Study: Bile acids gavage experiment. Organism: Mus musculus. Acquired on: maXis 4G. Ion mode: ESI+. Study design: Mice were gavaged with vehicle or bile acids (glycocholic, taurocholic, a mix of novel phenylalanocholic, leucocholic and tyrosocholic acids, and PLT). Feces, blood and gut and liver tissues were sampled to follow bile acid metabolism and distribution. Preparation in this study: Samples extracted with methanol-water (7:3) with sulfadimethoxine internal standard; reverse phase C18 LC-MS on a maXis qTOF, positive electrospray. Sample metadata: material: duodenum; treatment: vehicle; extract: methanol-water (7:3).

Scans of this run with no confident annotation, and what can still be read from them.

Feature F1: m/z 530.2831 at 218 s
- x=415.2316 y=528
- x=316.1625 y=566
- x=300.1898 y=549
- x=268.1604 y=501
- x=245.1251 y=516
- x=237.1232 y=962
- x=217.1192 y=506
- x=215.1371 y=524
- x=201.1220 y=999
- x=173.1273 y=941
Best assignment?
Unknown.

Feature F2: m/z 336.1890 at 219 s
- x=146.0569 y=75 C4H8N3O3+ (C13H18O lost)
- x=144.1205 y=62
- x=143.1171 y=444
- x=132.0816 y=73 C9H10N+
- x=130.0883 y=57
- x=121.0842 y=176
- x=120.0816 y=999 C8H10N+
- x=110.0753 y=90
- x=103.0535 y=176 C8H7+
- x=86.0981 y=461
Identity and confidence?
Ion C17H26N3O4+, likely [M+H]+ of C17H25N3O4; structure open.
Chance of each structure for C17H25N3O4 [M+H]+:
  34% Gly-Leu-Phe, CC(C)CC(NC(=O)CN)C(=O)NC(Cc1ccccc1)C(=O)O
  9% Leu-Gly-Phe, CC(C)CC(N)C(=O)NCC(=O)NC(Cc1ccccc1)C(=O)O
  5% Val-Ala-Phe, CC(NC(=O)C(N)C(C)C)C(=O)NC(Cc1ccccc1)C(=O)O
  4% Phe-Gly-Ile, CCC(C)C(NC(=O)CNC(=O)C(N)Cc1ccccc1)C(=O)O
  48% none of these

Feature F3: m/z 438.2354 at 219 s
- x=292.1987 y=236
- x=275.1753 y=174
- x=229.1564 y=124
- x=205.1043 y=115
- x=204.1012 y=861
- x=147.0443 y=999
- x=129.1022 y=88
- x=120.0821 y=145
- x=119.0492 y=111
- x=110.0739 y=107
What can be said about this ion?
Ion formula probably C25H32N3O4+. This scan alone may not settle the call.

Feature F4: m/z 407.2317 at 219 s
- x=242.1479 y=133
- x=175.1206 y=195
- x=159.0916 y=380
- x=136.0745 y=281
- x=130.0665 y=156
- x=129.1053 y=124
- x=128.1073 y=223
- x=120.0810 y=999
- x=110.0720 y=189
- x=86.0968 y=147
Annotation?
Low-mass fragments fit 159.0916 C10H11N2+, 128.1073 C7H14NO+, 120.0810 C8H10N+, 86.0968 C5H12N+. Often a marker: 159.0916 (tryptophan immonium), 120.0810 (phenylalanine immonium); isomers are possible.

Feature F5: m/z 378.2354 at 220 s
- x=183.1115 y=101
- x=170.0600 y=119 C11H8NO+
- x=159.0948 y=186
- x=136.0776 y=150
- x=129.1046 y=145
- x=121.0849 y=164
- x=120.0812 y=999 C8H10N+
- x=110.0698 y=270
- x=103.0551 y=92 C8H7+
- x=86.0968 y=277 C5H12N+
Which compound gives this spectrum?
Ion C20H32N3O4+, likely [M+H]+ of C20H31N3O4; structure open.
Chance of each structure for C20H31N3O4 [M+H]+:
  9% Phe-Val-Ile, CCC(C)C(NC(=O)C(NC(=O)C(N)Cc1ccccc1)C(C)C)C(=O)O
  6% Phe-Leu-Val, CC(C)CC(NC(=O)C(N)Cc1ccccc1)C(=O)NC(C(=O)O)C(C)C
  4% Phe-Ile-Val, CCC(C)C(NC(=O)C(N)Cc1ccccc1)C(=O)NC(C(=O)O)C(C)C
  81% none of these

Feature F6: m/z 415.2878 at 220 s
- x=243.1073 y=190
- x=235.1190 y=207
- x=211.1409 y=176 C6H19N4O4+
- x=157.0997 y=188
- x=156.0768 y=263 C6H10N3O2+
- x=143.1179 y=456 C7H15N2O+
- x=136.0750 y=688
- x=129.1017 y=233 C6H13N2O+
- x=120.0806 y=681 C8H10N+
- x=110.0721 y=999 C5H8N3+
Identity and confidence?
Ion C20H39N4O5+, likely [M+H]+ of C20H38N4O5; structure open. This scan alone may not settle the call.

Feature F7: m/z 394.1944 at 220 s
- x=201.1241 y=245 C9H17N2O3+ (C10H11NO3 lost)
- x=200.1334 y=153
- x=190.0855 y=203
- x=175.0851 y=280
- x=159.0875 y=182
- x=130.0665 y=155
- x=129.1021 y=429 C6H13N2O+
- x=120.0818 y=999 C8H10N+
- x=110.0715 y=233 C5H8N3+
- x=86.0956 y=177
Which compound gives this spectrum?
Ion C19H28N3O6+, likely [M+H]+ of C19H27N3O6; structure open.
Chance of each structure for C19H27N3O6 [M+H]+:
  16% Asp-Phe-Leu, CC(C)CC(NC(=O)C(Cc1ccccc1)NC(=O)C(N)CC(=O)O)C(=O)O
  9% Asp-Leu-Phe, CC(C)CC(NC(=O)C(N)CC(=O)O)C(=O)NC(Cc1ccccc1)C(=O)O
  5% Phe-Asp-Leu, CC(C)CC(NC(=O)C(CC(=O)O)NC(=O)C(N)Cc1ccccc1)C(=O)O
  5% Leu-Phe-Asp, CC(C)CC(N)C(=O)NC(Cc1ccccc1)C(=O)NC(CC(=O)O)C(=O)O
  65% none of these

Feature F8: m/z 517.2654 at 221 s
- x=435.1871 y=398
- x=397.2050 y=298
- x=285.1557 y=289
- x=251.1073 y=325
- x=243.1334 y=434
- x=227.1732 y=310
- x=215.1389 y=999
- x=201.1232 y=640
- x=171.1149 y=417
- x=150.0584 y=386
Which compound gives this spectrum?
Unknown.

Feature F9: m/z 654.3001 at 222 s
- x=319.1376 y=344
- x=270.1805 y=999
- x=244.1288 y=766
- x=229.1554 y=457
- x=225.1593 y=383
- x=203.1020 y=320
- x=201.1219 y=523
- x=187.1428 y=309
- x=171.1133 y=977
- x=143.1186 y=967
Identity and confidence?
Low-mass fragments fit 171.1133 C8H15N2O2+, 143.1186 C7H15N2O+.

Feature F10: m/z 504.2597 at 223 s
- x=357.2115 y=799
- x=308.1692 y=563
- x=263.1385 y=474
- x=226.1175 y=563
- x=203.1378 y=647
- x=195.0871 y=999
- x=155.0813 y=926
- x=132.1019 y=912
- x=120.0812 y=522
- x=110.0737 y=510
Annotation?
Low-mass fragments fit 120.0812 C8H10N+. Often a marker: 120.0812 (phenylalanine immonium); isomers are possible.

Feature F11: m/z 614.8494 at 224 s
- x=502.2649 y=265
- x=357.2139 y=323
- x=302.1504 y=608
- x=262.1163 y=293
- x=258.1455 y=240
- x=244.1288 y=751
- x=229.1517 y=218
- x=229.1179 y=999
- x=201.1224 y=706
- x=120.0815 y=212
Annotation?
Low-mass fragments fit 120.0815 C8H10N+. Often a marker: 120.0815 (phenylalanine immonium); isomers are possible.

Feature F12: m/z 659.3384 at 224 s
- x=445.2070 y=407
- x=429.2319 y=489 C14H33N6O9+
- x=356.1569 y=421 C14H22N5O6+
- x=316.1478 y=762 C8H22N5O8+
- x=268.1654 y=999 C13H22N3O3+
- x=244.1629 y=451
- x=229.1543 y=460
- x=201.1234 y=464 C9H17N2O3+
- x=187.1062 y=443
- x=169.0969 y=791 C8H13N2O2+
What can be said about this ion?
Ion formula probably C32H47N6O9+. This scan alone may not settle the call.
Chance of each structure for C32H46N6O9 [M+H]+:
  12% CC(NC(=O)C1CCCN1C(=O)C(Cc1ccccc1)NC(=O)C(N)CCC(=O)O)C(=O)NC(C(=O)N1CCCC1C(=O)O)C(C)C (in silico)
  88% none of these

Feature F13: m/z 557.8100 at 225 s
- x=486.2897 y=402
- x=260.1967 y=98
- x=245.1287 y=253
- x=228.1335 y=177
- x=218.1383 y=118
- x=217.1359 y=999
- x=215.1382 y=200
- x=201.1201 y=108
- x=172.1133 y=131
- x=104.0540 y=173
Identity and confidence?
Not annotated.

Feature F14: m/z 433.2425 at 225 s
- x=264.1416 y=136
- x=263.1367 y=999 C9H19N4O5+ (C13H14 lost)
- x=229.1528 y=109
- x=183.1495 y=101 C10H19N2O+
- x=159.0913 y=102 C10H11N2+
- x=147.1143 y=94
- x=143.1191 y=170 C7H15N2O+
- x=129.1024 y=198 C6H13N2O+
- x=120.0798 y=238
- x=86.0984 y=100
What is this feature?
Ion formula probably C22H33N4O5+.
Chance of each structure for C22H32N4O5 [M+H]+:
  20% CC(N)C(=O)NC(C(=O)N1CCCC1C(=O)NC(Cc1ccccc1)C(=O)O)C(C)C
  80% none of these

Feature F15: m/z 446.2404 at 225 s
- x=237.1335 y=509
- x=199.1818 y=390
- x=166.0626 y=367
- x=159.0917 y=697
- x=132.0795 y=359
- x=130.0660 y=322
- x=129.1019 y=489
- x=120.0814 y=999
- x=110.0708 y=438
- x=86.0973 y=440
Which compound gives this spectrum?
Ion formula probably C27H32N3O3+.

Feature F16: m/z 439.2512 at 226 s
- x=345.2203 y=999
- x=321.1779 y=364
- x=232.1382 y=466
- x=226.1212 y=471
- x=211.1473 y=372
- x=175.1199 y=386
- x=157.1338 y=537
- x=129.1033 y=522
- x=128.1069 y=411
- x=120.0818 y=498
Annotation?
Low-mass fragments fit 157.1338 C8H17N2O+, 129.1033 C6H13N2O+, 120.0818 C8H10N+. Often a marker: 120.0818 (phenylalanine immonium); isomers are possible.

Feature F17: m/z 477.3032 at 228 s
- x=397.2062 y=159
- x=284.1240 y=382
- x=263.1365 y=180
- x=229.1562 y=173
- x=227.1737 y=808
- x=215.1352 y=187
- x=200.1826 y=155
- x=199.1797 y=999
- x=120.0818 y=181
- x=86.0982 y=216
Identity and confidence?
Low-mass fragments fit 120.0818 C8H10N+. Often a marker: 120.0818 (phenylalanine immonium); isomers are possible.

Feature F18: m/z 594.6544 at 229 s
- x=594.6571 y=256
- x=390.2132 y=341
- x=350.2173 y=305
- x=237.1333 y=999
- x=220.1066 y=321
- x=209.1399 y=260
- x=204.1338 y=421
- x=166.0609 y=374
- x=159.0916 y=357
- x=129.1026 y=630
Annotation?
Low-mass fragments fit 159.0916 C10H11N2+, 129.1026 C6H13N2O+. Often a marker: 159.0916 (tryptophan immonium); isomers are possible.

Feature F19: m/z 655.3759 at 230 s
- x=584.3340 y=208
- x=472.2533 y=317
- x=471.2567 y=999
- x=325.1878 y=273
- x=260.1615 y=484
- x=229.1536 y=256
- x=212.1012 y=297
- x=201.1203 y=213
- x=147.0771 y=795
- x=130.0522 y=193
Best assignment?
Low-mass fragments fit 147.0771 C5H11N2O3+.

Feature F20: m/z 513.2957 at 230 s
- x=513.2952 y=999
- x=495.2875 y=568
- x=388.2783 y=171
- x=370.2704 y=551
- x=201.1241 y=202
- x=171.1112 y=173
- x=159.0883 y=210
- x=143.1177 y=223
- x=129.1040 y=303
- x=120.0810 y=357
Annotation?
Low-mass fragments fit 120.0810 C8H10N+. Often a marker: 120.0810 (phenylalanine immonium); isomers are possible.

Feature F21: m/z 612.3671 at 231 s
- x=285.1562 y=999
- x=257.1594 y=209 C9H19N7O2+•
- x=229.1530 y=805
- x=215.1385 y=267
- x=197.1273 y=271 C8H15N5O+•
- x=187.1075 y=205 C8H15N2O3+
- x=183.1503 y=206 C10H19N2O+
- x=172.0729 y=329 C6H10N3O3+
- x=169.0972 y=393 C8H13N2O2+
- x=120.0816 y=228 C8H10N+
Annotation?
Ion C28H50N7O8+, likely [M+H]+ of C28H49N7O8; structure open.

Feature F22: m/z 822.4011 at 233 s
- x=546.2858 y=346
- x=545.2810 y=274
- x=544.2755 y=999
- x=516.2809 y=494
- x=445.2103 y=376 C22H29N4O6+
- x=427.1963 y=233
- x=397.2005 y=232
- x=279.1339 y=817 C14H19N2O4+
- x=268.1653 y=917 C13H22N3O3+
- x=169.0967 y=328 C8H13N2O2+
What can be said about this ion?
Ion C41H56N7O11+, likely [M+H]+ of C41H55N7O11; structure open. Class: Carboxylic acids and derivatives.

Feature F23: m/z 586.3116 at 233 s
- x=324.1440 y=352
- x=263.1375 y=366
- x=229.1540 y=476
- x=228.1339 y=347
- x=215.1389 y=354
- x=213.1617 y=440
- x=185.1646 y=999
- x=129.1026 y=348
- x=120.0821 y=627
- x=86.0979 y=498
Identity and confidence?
Low-mass fragments fit 129.1026 C6H13N2O+.

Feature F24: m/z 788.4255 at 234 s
- x=788.4355 y=274 precursor
- x=518.2772 y=274
- x=517.2755 y=857
- x=489.2798 y=342
- x=472.2534 y=246
- x=419.2274 y=605
- x=370.2093 y=666
- x=272.1589 y=999
- x=259.1755 y=276
- x=242.1491 y=528 C9H18N6O2+•
Annotation?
Ion formula probably C37H58N9O10+.

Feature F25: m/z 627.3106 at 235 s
- x=242.1456 y=205 C6H20N5O5+
- x=229.1549 y=999 C11H21N2O3+
- x=227.1015 y=212
- x=201.1224 y=313
- x=197.1296 y=286 C10H17N2O2+
- x=187.1040 y=208
- x=143.1190 y=283 C7H15N2O+
- x=136.0745 y=309 C6H8N4+•
- x=120.0831 y=417
- x=110.0716 y=314 C5H8N3+
Best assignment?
Ion formula probably C31H43N6O8+. This scan alone may not settle the call.
Chance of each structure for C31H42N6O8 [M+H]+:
  10% CC(C)CC(NC(=O)C(Cc1ccccc1)NC(=O)CNC(=O)CNC(=O)C(Cc1ccc(O)cc1)NC(=O)C(C)N)C(=O)O
  8% CCC(C)C(N)C(=O)NCC(=O)NC(Cc1ccccc1)C(=O)NCC(=O)NC(CO)C(=O)NC(Cc1ccccc1)C(=O)O
  5% CC(C)CC(NC(=O)C(Cc1ccccc1)NC(=O)CNC(=O)CNC(=O)C(N)Cc1ccc(O)cc1)C(=O)NC(C)C(=O)O
  3% CC(C)CC(NC(=O)C(Cc1ccccc1)NC(=O)CNC(=O)C(CCC(N)=O)NC(=O)C(N)Cc1ccc(O)cc1)C(=O)O
  3% CC(C)CC(NC(=O)C(Cc1ccccc1)NC(=O)C(N)CCC(=O)O)C(=O)NC(Cc1ccc(O)cc1)C(=O)NCC(N)=O
  71% none of these

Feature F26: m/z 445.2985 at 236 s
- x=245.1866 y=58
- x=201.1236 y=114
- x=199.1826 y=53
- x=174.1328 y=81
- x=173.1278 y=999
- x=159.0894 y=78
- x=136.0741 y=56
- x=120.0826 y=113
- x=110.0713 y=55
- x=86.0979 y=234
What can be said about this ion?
Ion formula probably C21H41N4O6+. The call may need more than this one scan.

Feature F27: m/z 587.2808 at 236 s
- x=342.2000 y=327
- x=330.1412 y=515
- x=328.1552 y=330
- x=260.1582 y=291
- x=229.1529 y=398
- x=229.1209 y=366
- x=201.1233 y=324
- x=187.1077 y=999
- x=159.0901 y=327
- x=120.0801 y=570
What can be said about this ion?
Not annotated.

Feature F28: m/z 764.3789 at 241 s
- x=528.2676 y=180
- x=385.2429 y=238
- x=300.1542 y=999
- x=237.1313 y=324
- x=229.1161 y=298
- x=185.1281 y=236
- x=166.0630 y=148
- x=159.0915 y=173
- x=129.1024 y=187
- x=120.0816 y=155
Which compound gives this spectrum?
Low-mass fragments fit 159.0915 C10H11N2+, 129.1024 C6H13N2O+, 120.0816 C8H10N+. Often a marker: 159.0915 (tryptophan immonium), 120.0816 (phenylalanine immonium); isomers are possible.

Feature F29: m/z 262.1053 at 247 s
- x=174.0888 y=193
- x=173.0836 y=237 C11H11NO+•
- x=172.0740 y=739
- x=170.0931 y=196
- x=156.0793 y=345
- x=154.0652 y=296 C11H8N+ (C3H8O4 lost)
- x=146.0962 y=179 C10H12N+ (C4H4O4 lost)
- x=129.0694 y=173 C10H9+ (C4H7NO4 lost)
- x=128.0609 y=357
- x=91.0558 y=999
Which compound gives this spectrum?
Ion C14H16NO4+, likely [M+H]+ of C14H15NO4; structure open. This scan alone may not settle the call.

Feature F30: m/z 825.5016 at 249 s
- x=599.3392 y=196
- x=563.2863 y=260
- x=562.2858 y=724
- x=487.2584 y=356
- x=486.2573 y=999 C21H36N5O8+
- x=454.2594 y=194 C27H36NO5+
- x=397.2060 y=305
- x=326.1680 y=389 C10H24N5O7+
- x=284.1221 y=180
- x=227.1718 y=168
What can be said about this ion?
Ion formula probably C39H69N8O11+. This scan alone may not settle the call.

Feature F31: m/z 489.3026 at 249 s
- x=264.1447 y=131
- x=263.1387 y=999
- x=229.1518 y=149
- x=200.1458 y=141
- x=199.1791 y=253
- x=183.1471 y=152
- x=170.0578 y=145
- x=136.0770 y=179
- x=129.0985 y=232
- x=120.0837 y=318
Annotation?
Ion formula probably C26H41N4O5+. This scan alone may not settle the call.

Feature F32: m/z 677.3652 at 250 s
- x=452.1972 y=279 C20H30N5O5S+
- x=451.2003 y=999 C21H31N4O5S+
- x=302.1497 y=390
- x=297.1232 y=290
- x=203.1232 y=161
- x=201.1228 y=129
- x=155.0830 y=506
- x=150.0578 y=153 C5H12NO2S+
- x=129.1027 y=210 C6H13N2O+
- x=120.0802 y=193 C8H10N+
Which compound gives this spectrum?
Ion C33H53N6O7S+, likely [M+H]+ of C33H52N6O7S; structure open. Class: Polypeptides. This scan alone may not settle the call.

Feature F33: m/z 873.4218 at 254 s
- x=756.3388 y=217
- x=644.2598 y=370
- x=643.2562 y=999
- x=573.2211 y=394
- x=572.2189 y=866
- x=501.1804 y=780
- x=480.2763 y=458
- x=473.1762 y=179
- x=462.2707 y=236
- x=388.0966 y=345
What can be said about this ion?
No annotation.

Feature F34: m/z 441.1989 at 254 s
- x=265.1507 y=77
- x=248.1253 y=24
- x=178.0546 y=140
- x=177.0541 y=999 C10H9O3+ feruloyl acylium
- x=149.0589 y=61
- x=146.0282 y=27
- x=145.0277 y=328
- x=117.0341 y=85 C8H5O+
What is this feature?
[M+H]+ of C24H28N2O6, probably Diferuloyl putrescine, COc1cc(C=CC(=O)NCCCCNC(=O)C=Cc2ccc(O)c(OC)c2)ccc1O. Class: Cinnamic acids and derivatives. This scan alone may not settle the call.
Chance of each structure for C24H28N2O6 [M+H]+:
  78% Diferuloyl putrescine, COc1cc(C=CC(=O)NCCCCNC(=O)C=Cc2ccc(O)c(OC)c2)ccc1O
  22% none of these
